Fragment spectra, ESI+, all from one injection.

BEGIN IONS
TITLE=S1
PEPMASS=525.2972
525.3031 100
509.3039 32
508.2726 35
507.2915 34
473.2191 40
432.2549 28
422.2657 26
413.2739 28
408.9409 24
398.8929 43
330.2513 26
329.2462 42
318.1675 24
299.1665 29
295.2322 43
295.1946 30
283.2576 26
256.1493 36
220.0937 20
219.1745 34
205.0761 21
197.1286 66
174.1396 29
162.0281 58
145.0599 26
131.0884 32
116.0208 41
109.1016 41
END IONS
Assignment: Neutral losses: NH3 to 508.2726. Fragments with one fitting formula: 145.0599 C5H9N2O3+, 109.1016 C8H13+. Retention 5.2 min.

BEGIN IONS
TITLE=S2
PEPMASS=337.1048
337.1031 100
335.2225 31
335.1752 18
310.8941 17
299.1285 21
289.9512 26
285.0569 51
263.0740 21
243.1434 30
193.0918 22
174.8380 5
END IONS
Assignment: Ion formula probably C18H18NaO5+. This ion alone may not settle the call. Retention 4.6 min.

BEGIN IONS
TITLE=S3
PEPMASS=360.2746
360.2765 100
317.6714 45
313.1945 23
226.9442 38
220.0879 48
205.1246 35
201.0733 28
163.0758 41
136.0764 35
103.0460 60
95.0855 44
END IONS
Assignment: Ion formula probably C19H38NO5+. A better scan would help confirm this. Retention 4.5 min.

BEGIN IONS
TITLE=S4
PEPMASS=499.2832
499.2843 100 C25H43N2O6S+ (precursor)
446.9090 24
435.8997 19
401.0159 21
386.1833 19
385.1761 20 C18H29N2O5S+
368.1779 18
303.2238 21
292.1389 19 C16H22NO2S+
282.1641 18
259.1168 25
246.9400 17
245.0537 19 C12H9N2O4+
225.1628 17 C17H21+
223.1686 17 C14H23O2+
221.1390 18
211.1471 19 C16H19+
205.1587 21 C14H21O+
189.0745 20
189.0376 26
180.0521 18
171.1410 17
171.1171 27 C13H15+
167.1363 19
155.1504 21
155.1095 19
135.0811 19 C9H11O+
99.0792 17 C6H11O+
END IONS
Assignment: Likely formula C25H42N2O6S ([M+H]+, ion C25H43N2O6S+). A better scan would help confirm this. Retention 4.5 min.
Possible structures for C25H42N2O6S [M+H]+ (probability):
Leukotriene D-3, CCCCCCCCC=CC=CC=CC(SCC(N)C(=O)NCC(=O)O)C(O)CCCC(=O)O (0.30)
something else (0.70)

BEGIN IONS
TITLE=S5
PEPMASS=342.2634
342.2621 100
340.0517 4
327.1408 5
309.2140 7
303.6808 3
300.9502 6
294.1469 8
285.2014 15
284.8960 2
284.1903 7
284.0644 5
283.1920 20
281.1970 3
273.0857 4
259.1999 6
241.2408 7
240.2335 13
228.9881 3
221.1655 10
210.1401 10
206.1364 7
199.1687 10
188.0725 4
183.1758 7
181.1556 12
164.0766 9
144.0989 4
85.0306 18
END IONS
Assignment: Ion formula probably C19H36NO4+. Retention 4.9 min.

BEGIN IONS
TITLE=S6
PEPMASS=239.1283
210.7833 15
180.0734 21
164.0787 19
163.1333 3
163.0741 100 C10H11O2+ (C3H8O2 lost)
135.0487 22
133.0899 14
123.0425 13 C7H7O2+
119.0727 6
117.0886 21
106.0338 13
105.0637 3
105.0330 52 C7H5O+
END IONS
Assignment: Likely formula C13H18O4 ([M+H]+, ion C13H19O4+). A better scan would help confirm this. Retention 4.3 min.
Possible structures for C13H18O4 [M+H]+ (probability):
1-(2-hydroxypropoxy)propan-2-yl benzoate, CC(O)COCC(C)OC(=O)c1ccccc1 (0.37)
1-(1-hydroxypropan-2-yloxy)propan-2-yl benzoate, CC(CO)OCC(C)OC(=O)c1ccccc1 (0.08)
something else (0.55)

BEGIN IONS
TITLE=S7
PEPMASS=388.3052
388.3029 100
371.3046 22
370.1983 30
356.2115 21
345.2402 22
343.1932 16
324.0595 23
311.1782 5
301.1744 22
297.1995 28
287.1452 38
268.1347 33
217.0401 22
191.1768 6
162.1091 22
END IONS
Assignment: Ion formula probably C21H42NO5+. A better scan would help confirm this. Some main peaks are unassigned, so the spectrum may be mixed. Retention 5.1 min.

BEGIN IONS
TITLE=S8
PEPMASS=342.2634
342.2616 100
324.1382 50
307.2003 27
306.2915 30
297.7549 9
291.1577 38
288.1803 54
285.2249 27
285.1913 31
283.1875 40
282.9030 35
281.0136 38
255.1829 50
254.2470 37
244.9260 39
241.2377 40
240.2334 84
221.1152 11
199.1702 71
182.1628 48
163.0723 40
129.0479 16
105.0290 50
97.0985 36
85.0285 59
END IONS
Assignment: Ion formula probably C19H36NO4+. A better scan would help confirm this. Retention 4.9 min.

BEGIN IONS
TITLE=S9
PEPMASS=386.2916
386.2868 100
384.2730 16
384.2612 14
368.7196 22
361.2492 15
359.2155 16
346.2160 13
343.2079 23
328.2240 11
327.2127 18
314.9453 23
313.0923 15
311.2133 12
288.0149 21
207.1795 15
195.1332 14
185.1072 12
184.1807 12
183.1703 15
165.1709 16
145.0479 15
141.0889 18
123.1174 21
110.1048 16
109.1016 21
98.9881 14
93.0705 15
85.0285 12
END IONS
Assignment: Ion formula probably C21H40NO5+. A better scan would help confirm this. Some main peaks are unassigned, so the spectrum may be mixed. Retention 4.9 min.

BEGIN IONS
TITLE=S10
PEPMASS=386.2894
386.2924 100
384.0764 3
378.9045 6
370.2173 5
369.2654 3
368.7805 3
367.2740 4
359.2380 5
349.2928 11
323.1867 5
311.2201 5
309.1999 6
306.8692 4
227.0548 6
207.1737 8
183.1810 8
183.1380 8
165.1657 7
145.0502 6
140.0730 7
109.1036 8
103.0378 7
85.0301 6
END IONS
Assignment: Ion formula probably C21H40NO5+. A better scan would help confirm this. Retention 4.9 min.

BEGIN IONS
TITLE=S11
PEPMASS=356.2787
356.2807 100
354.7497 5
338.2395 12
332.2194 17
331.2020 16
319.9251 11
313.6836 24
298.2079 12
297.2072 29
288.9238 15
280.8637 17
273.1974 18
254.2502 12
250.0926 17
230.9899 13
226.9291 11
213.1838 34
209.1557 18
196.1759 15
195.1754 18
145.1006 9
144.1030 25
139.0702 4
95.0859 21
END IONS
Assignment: Ion formula probably C20H38NO4+. Retention 5.1 min.

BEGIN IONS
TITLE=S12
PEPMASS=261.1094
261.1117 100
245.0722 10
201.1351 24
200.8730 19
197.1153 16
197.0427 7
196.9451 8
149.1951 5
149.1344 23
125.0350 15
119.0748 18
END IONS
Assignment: Ion formula probably C13H18NaO4+. A better scan would help confirm this. Retention 4.2 min.

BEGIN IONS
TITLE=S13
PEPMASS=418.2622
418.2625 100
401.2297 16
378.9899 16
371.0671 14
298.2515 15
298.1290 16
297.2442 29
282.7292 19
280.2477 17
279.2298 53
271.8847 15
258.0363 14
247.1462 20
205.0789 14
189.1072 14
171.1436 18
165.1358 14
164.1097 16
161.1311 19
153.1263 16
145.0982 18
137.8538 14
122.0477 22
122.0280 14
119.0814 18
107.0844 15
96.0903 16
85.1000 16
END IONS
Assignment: Ion formula probably C21H40NO5S+. A better scan would help confirm this. Retention 4.5 min.

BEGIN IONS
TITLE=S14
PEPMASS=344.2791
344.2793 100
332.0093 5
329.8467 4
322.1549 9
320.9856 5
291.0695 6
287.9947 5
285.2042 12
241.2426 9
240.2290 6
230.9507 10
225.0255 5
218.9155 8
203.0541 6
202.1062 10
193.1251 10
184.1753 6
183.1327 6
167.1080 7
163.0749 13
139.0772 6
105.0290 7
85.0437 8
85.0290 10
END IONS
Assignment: Composition C19H38NO4+; not identified further. A better scan would help confirm this. Retention 5.1 min.

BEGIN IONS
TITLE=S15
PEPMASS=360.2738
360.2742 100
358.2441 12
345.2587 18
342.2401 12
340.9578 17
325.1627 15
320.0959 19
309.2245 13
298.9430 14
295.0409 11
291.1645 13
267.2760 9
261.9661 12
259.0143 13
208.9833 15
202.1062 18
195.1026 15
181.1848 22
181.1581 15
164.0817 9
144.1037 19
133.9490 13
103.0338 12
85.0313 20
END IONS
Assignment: Ion formula probably C19H38NO5+. A better scan would help confirm this. Some main peaks are unassigned, so the spectrum may be mixed. Retention 4.5 min.

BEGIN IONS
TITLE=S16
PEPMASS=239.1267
198.1075 18
173.0761 24
163.1054 18
163.0745 100 C10H11O2+ (C3H8O2 lost)
125.0951 20 C8H13O+
123.0469 27
117.0905 47 C6H13O2+
113.0234 26 C5H5O3+
105.0312 46
END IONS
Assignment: Likely formula C13H18O4 ([M+H]+, ion C13H19O4+). Class: Benzene and substituted derivatives. A better scan would help confirm this. Retention 4.2 min.
Possible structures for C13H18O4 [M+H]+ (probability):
1-(2-hydroxypropoxy)propan-2-yl benzoate, CC(O)COCC(C)OC(=O)c1ccccc1 (0.30)
3-(3-hydroxypropoxy)propyl benzoate, O=C(OCCCOCCCO)c1ccccc1 (0.11)
2-(2-hydroxypropoxy)propyl benzoate, CC(O)COC(C)COC(=O)c1ccccc1 (0.05)
1-(1-hydroxypropan-2-yloxy)propan-2-yl benzoate, CC(CO)OCC(C)OC(=O)c1ccccc1 (0.05)
2-(1-hydroxypropan-2-yloxy)propyl benzoate, CC(CO)OC(C)COC(=O)c1ccccc1 (0.03)
something else (0.46)

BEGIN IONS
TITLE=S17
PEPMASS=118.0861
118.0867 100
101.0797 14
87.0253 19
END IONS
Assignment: Composition C5H12NO2+; not identified further. A better scan would help confirm this. Retention 4.4 min.

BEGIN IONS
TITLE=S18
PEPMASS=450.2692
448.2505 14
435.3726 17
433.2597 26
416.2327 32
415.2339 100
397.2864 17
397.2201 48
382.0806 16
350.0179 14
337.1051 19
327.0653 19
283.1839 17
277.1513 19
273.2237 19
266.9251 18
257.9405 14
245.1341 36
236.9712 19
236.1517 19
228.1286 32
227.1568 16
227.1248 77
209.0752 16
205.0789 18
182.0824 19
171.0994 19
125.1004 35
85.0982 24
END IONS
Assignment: Composition C21H40NO9+; not identified further. A better scan would help confirm this. Some main peaks are unassigned, so the spectrum may be mixed. Retention 4.5 min.

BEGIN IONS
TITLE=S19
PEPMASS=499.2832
499.2844 100 C25H43N2O6S+ (precursor)
482.2523 10 C25H40NO6S+ (NH3 lost)
482.2046 8
438.8932 7
417.8940 9
385.1826 10 C23H29O3S+
323.2443 8
321.2414 29 C20H33O3+
311.1959 10 C16H27N2O4+
303.2317 33 C20H31O2+
297.9919 8
285.2275 14
276.2487 7
257.2387 7
241.1761 7
239.1121 8
183.1153 12 C14H15+
179.0486 7
172.1255 10
171.1179 12 C13H15+
170.1038 8
161.1297 8 C7H17N2O2+
149.1005 8 C7H17OS+
135.1389 8
117.0703 7 C9H9+
116.0337 8 C4H6NO3+
99.0824 7
76.0198 8
END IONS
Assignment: Ion formula probably C25H43N2O6S+. Retention 4.5 min.
Possible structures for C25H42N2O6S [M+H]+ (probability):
Leukotriene D-3, CCCCCCCCC=CC=CC=CC(SCC(N)C(=O)NCC(=O)O)C(O)CCCC(=O)O (0.38)
something else (0.62)

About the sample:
Organism or sample type: Homo sapiens
MS platform: maXis
Sample metadata: time: week 1.5; material: skin swab, Armpit; method: C18 positive ESI, maXis Q-TOF; clinical group: healthy; treatment: no beauty products
Data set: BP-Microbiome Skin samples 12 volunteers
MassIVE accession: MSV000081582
